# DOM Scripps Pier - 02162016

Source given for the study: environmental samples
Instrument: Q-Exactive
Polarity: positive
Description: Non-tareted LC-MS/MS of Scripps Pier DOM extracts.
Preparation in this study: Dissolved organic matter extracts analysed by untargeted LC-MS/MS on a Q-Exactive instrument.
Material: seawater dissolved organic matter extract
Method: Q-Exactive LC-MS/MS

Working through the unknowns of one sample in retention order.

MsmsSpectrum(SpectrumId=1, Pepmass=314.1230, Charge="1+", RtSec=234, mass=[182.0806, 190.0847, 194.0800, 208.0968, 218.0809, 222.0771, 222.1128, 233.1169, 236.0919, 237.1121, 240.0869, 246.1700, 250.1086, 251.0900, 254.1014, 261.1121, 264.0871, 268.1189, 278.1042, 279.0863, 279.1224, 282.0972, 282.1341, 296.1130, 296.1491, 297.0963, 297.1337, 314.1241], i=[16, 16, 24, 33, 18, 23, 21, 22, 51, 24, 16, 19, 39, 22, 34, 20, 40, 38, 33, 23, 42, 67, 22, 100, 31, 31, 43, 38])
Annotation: Best ion formula, uncertain: C14H20NO7+.
Peak formulas, by exact mass: 182.0806 C9H12NO3+; 208.0968 C11H14NO3+; 218.0809 C12H12NO3+; 222.0771 C11H12NO4+; 222.1128 C12H16NO3+; 236.0919 C12H14NO4+; 237.1121 C13H17O4+; 240.0869 C11H14NO5+; 250.1086 C13H16NO4+; 264.0871 C13H14NO5+; 268.1189 C13H18NO5+; 279.0863 C14H15O6+; 282.0972 C13H16NO6+; 296.1130 C14H18NO6+; 314.1241 C14H20NO7+ (precursor)

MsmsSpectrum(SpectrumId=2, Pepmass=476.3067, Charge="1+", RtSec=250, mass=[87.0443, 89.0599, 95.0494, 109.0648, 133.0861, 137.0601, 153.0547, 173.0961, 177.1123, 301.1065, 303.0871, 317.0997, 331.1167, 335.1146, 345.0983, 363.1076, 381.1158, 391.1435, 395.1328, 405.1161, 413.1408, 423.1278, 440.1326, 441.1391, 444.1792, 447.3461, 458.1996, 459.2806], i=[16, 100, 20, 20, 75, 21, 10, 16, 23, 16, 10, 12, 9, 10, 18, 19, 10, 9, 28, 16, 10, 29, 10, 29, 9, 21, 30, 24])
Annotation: [M+NH4]+ of C20H42O11, probably decaethylene glycol, OCCOCCOCCOCCOCCOCCOCCOCCOCCOCCO.
Peak formulas, by exact mass: 87.0443 C4H7O2+; 89.0599 C4H9O2+ (piece *CCOCCO); 95.0494 C6H7O+; 109.0648 C7H9O+; 133.0861 C6H13O3+ (piece *CCOCCOCCO); 137.0601 C8H9O2+; 153.0547 C8H9O3+; 173.0961 C12H13O+; 177.1123 C8H17O4+ (piece *CCOCCOCCOCCO); 459.2806 C20H43O11+
Ranked candidates for C20H42O11 [M+NH4]+: 0.85 decaethylene glycol, OCCOCCOCCOCCOCCOCCOCCOCCOCCOCCO; 0.15 something else

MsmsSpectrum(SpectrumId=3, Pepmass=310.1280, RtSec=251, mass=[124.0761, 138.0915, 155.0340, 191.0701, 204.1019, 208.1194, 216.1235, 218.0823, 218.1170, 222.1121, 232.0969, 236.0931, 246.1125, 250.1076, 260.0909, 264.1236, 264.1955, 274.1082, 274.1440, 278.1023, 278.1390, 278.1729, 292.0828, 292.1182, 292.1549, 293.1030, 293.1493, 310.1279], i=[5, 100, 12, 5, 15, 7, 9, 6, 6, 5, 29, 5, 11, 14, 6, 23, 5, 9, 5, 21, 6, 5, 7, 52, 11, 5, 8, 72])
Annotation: Ion C15H20NO6+, likely [M+H]+ of C15H19NO6; structure open.
Peak formulas, by exact mass: 124.0761 C7H10NO+; 138.0915 C8H12NO+; 155.0340 C7H7O4+; 191.0701 C11H11O3+; 204.1019 C12H14NO2+; 218.0823 C12H12NO3+; 218.1170 C13H16NO2+; 222.1121 C12H16NO3+; 232.0969 C13H14NO3+; 236.0931 C12H14NO4+; 246.1125 C14H16NO3+; 250.1076 C13H16NO4+; 264.1236 C14H18NO4+; 274.1082 C15H16NO4+; 278.1023 C14H16NO5+; 292.1182 C15H18NO5+; 293.1030 C15H17O6+; 310.1279 C15H20NO6+ (precursor)

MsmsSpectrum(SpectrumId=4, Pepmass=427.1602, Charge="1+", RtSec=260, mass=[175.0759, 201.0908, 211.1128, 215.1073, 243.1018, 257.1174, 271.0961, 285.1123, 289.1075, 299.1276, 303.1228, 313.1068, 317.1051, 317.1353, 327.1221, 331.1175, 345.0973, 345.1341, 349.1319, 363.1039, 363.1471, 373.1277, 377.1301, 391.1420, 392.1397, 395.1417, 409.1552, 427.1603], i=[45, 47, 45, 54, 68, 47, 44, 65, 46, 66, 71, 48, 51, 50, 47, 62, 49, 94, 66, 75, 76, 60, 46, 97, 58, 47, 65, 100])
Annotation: Ion C20H27O10+, likely [M+H]+ of C20H26O10; structure open.
Peak formulas, by exact mass: 175.0759 C11H11O2+; 201.0908 C13H13O2+; 211.1128 C15H15O+; 215.1073 C14H15O2+; 243.1018 C15H15O3+; 257.1174 C16H17O3+; 285.1123 C17H17O4+; 289.1075 C16H17O5+; 299.1276 C18H19O4+; 303.1228 C17H19O5+; 313.1068 C18H17O5+; 331.1175 C18H19O6+; 345.0973 C18H17O7+; 345.1341 C19H21O6+; 373.1277 C20H21O7+; 427.1603 C20H27O10+ (precursor)

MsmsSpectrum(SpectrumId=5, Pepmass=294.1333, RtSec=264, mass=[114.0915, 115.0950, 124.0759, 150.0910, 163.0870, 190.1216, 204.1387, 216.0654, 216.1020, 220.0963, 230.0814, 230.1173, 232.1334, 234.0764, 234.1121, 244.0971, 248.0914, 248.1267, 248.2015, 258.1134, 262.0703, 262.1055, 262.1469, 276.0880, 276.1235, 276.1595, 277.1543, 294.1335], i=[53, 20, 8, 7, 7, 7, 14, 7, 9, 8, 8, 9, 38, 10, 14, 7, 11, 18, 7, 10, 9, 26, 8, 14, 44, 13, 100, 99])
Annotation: Best ion formula, uncertain: C15H20NO5+.
Peak formulas, by exact mass: 114.0915 C6H12NO+; 124.0759 C7H10NO+; 150.0910 C9H12NO+; 204.1387 C13H18NO+; 216.0654 C12H10NO3+; 216.1020 C13H14NO2+; 220.0963 C12H14NO3+; 230.0814 C13H12NO3+; 230.1173 C14H16NO2+; 232.1334 C14H18NO2+; 234.0764 C12H12NO4+; 234.1121 C13H16NO3+; 244.0971 C14H14NO3+; 248.0914 C13H14NO4+; 258.1134 C15H16NO3+; 276.1235 C15H18NO4+; 294.1335 C15H20NO5+ (precursor)

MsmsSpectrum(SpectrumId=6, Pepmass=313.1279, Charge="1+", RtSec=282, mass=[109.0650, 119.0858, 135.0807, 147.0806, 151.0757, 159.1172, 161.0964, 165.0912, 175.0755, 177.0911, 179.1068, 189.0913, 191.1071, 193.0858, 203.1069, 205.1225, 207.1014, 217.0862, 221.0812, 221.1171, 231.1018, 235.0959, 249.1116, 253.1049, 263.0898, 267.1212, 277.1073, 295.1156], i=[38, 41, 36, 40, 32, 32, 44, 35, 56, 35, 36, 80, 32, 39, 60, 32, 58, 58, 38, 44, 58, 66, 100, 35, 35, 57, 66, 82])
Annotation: Precursor loses 2 H2O to 277.1073, CH2O2 + H2O to 249.1116, C6H10O5 to 151.0757. By mass alone: 159.1172 C12H15+, 151.0757 C9H11O2+, 135.0807 C9H11O+, 119.0858 C9H11+, 109.0650 C7H9O+.

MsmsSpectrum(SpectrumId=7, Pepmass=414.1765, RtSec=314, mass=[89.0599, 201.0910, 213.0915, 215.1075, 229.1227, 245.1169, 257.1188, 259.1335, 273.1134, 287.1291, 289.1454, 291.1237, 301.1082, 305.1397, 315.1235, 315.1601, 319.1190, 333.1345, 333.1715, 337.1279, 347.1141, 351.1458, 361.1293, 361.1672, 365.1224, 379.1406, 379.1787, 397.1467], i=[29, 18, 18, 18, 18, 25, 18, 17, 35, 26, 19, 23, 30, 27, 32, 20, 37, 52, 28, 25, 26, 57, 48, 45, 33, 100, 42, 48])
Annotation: Ion C19H28NO9+, likely [M+NH4]+ of C19H24O9; structure open.
Peak formulas, by exact mass: 89.0599 C4H9O2+; 201.0910 C13H13O2+; 213.0915 C14H13O2+; 215.1075 C14H15O2+; 229.1227 C15H17O2+; 245.1169 C15H17O3+; 259.1335 C16H19O3+; 273.1134 C16H17O4+; 287.1291 C17H19O4+; 291.1237 C16H19O5+; 301.1082 C17H17O5+; 305.1397 C17H21O5+; 315.1235 C18H19O5+; 319.1190 C17H19O6+; 333.1345 C18H21O6+; 337.1279 C17H21O7+; 347.1141 C18H19O7+; 361.1293 C19H21O7+

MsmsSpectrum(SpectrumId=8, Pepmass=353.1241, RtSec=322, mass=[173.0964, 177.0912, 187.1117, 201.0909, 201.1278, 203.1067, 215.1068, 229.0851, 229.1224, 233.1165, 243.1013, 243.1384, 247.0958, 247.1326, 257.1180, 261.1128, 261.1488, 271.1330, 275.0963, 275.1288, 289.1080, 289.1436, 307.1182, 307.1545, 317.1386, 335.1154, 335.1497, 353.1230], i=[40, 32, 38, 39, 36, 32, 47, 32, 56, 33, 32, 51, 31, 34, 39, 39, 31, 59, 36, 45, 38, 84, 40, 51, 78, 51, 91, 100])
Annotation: Ion C17H21O8+, likely [M+H]+ of C17H20O8; structure open.
Peak formulas, by exact mass: 173.0964 C12H13O+; 177.0912 C11H13O2+; 187.1117 C13H15O+; 201.0909 C13H13O2+; 201.1278 C14H17O+; 203.1067 C13H15O2+; 215.1068 C14H15O2+; 229.1224 C15H17O2+; 243.1013 C15H15O3+; 247.1326 C15H19O3+; 257.1180 C16H17O3+; 261.1128 C15H17O4+; 275.1288 C16H19O4+; 289.1080 C16H17O5+; 307.1182 C16H19O6+; 353.1230 C17H21O8+ (precursor)

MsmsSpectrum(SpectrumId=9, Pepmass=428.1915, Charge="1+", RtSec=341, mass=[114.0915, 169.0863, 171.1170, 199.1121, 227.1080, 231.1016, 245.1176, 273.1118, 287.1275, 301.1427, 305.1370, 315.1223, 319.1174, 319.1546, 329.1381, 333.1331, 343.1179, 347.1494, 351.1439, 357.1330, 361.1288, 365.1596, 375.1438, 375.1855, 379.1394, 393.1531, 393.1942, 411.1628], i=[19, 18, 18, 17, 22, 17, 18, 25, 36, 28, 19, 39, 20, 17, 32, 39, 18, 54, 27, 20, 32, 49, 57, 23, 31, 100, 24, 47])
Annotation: Ion C20H30NO9+, likely [M+NH4]+ of C20H26O9; structure open.
Peak formulas, by exact mass: 169.0863 C9H13O3+; 171.1170 C13H15+; 199.1121 C14H15O+; 227.1080 C15H15O2+; 231.1016 C14H15O3+; 245.1176 C15H17O3+; 287.1275 C17H19O4+; 315.1223 C18H19O5+; 319.1174 C17H19O6+; 319.1546 C18H23O5+; 329.1381 C19H21O5+; 333.1331 C18H21O6+; 343.1179 C19H19O6+; 347.1494 C19H23O6+; 351.1439 C18H23O7+; 357.1330 C20H21O6+; 361.1288 C19H21O7+; 365.1596 C19H25O7+; 375.1438 C20H23O7+; 379.1394 C19H23O8+

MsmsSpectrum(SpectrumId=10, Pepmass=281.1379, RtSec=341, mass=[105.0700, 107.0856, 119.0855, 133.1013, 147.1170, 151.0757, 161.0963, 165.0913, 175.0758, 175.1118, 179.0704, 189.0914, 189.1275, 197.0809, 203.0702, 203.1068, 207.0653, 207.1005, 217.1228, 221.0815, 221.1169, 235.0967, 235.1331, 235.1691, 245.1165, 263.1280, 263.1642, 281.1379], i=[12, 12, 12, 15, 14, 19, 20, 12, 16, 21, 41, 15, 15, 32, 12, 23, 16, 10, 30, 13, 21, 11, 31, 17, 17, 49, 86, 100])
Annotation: Ion C15H21O5+, likely [M+H]+ of C15H20O5; structure open.
Peak formulas, by exact mass: 105.0700 C8H9+; 107.0856 C8H11+; 119.0855 C9H11+; 133.1013 C10H13+; 147.1170 C11H15+; 151.0757 C9H11O2+; 161.0963 C11H13O+; 165.0913 C10H13O2+; 175.0758 C11H11O2+; 175.1118 C12H15O+; 179.0704 C10H11O3+; 189.0914 C12H13O2+; 189.1275 C13H17O+; 197.0809 C10H13O4+; 203.0702 C12H11O3+; 203.1068 C13H15O2+; 207.0653 C11H11O4+; 217.1228 C14H17O2+; 221.0815 C12H13O4+; 221.1169 C13H17O3+; 235.0967 C13H15O4+; 235.1331 C14H19O3+; 263.1280 C15H19O4+; 281.1379 C15H21O5+ (precursor)

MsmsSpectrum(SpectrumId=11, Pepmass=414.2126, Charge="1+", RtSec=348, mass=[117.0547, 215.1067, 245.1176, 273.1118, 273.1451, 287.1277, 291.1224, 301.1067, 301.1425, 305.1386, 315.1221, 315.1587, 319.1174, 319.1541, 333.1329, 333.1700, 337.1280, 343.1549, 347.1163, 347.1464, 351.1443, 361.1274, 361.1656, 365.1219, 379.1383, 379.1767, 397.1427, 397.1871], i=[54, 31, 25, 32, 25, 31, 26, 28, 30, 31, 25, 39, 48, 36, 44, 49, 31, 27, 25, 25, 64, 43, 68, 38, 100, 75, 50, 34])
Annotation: Precursor loses NH3 to 397.1871, H2O + NH3 to 379.1767. By mass alone: 117.0547 C5H9O3+.

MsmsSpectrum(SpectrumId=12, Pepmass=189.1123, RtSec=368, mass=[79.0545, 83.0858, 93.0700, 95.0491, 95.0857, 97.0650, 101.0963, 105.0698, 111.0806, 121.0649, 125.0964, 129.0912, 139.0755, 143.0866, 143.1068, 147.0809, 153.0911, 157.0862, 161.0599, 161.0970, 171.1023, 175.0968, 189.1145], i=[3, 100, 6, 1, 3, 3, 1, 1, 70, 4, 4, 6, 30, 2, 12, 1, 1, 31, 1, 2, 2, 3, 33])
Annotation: [M+H]+ of C9H16O4; a weak lead is Suberic acid monomethyl ester, COC(=O)CCCCCCC(=O)O or something close to it.
Peak formulas, by exact mass: 83.0858 C6H11+; 93.0700 C7H9+; 111.0806 C7H11O+; 121.0649 C8H9O+; 125.0964 C8H13O+; 129.0912 C7H13O2+; 139.0755 C8H11O2+; 143.1068 C8H15O2+; 157.0862 C8H13O3+; 189.1145 C9H17O4+ (precursor)
Ranked candidates for C9H16O4 [M+H]+: 0.35 Suberic acid monomethyl ester, COC(=O)CCCCCCC(=O)O; 0.10 Azelaic acid, O=C(O)CCCCCCCC(=O)O; 0.55 something else

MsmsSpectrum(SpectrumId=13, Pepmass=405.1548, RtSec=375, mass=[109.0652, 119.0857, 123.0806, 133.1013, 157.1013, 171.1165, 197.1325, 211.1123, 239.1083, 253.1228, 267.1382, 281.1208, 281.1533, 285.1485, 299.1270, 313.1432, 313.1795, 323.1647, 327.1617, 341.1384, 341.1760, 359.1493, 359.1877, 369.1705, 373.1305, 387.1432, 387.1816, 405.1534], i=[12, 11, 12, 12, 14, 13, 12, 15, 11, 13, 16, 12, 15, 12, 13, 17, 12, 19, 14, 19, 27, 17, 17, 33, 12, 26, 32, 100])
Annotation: Composition C21H25O8+; not identified further. Another ion of the same compound would help confirm this.
Peak formulas, by exact mass: 109.0652 C7H9O+; 119.0857 C9H11+; 123.0806 C8H11O+; 133.1013 C10H13+; 157.1013 C12H13+; 171.1165 C13H15+; 197.1325 C15H17+; 211.1123 C15H15O+; 253.1228 C17H17O2+; 267.1382 C18H19O2+; 281.1533 C19H21O2+; 285.1485 C18H21O3+; 313.1432 C19H21O4+; 341.1384 C20H21O5+; 359.1493 C20H23O6+; 405.1534 C21H25O8+ (precursor)

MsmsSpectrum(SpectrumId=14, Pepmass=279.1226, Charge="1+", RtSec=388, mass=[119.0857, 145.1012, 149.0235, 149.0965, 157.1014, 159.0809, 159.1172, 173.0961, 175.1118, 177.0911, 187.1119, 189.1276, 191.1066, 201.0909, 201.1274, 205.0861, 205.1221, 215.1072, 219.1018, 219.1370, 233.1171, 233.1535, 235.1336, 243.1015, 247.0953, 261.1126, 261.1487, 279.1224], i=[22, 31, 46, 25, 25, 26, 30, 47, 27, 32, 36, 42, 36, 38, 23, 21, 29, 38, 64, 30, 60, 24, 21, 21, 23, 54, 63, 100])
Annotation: Ion C15H19O5+, likely [M+H]+ of C15H18O5; structure open.
Peak formulas, by exact mass: 119.0857 C9H11+; 145.1012 C11H13+; 149.0235 C8H5O3+; 149.0965 C10H13O+; 157.1014 C12H13+; 159.0809 C11H11O+; 159.1172 C12H15+; 173.0961 C12H13O+; 175.1118 C12H15O+; 177.0911 C11H13O2+; 187.1119 C13H15O+; 189.1276 C13H17O+; 191.1066 C12H15O2+; 201.0909 C13H13O2+; 201.1274 C14H17O+; 205.0861 C12H13O3+; 205.1221 C13H17O2+; 215.1072 C14H15O2+; 219.1018 C13H15O3+; 233.1171 C14H17O3+; 235.1336 C14H19O3+; 243.1015 C15H15O3+; 261.1126 C15H17O4+; 279.1224 C15H19O5+ (precursor)

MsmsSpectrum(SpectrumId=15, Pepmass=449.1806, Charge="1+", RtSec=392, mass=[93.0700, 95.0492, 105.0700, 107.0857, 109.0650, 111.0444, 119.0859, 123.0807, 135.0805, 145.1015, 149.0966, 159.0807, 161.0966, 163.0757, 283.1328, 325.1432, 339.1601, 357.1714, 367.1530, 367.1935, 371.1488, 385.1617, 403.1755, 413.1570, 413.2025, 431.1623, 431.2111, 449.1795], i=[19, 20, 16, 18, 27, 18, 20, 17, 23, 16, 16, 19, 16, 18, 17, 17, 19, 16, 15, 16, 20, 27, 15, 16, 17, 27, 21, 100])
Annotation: Best ion formula, uncertain: C23H29O9+.
Peak formulas, by exact mass: 93.0700 C7H9+; 95.0492 C6H7O+; 105.0700 C8H9+; 107.0857 C8H11+; 109.0650 C7H9O+; 111.0444 C6H7O2+; 119.0859 C9H11+; 123.0807 C8H11O+; 135.0805 C9H11O+; 145.1015 C11H13+; 149.0966 C10H13O+; 159.0807 C11H11O+; 161.0966 C11H13O+; 163.0757 C10H11O2+; 283.1328 C18H19O3+; 325.1432 C20H21O4+; 339.1601 C21H23O4+; 371.1488 C21H23O6+; 403.1755 C22H27O7+; 449.1795 C23H29O9+ (precursor)
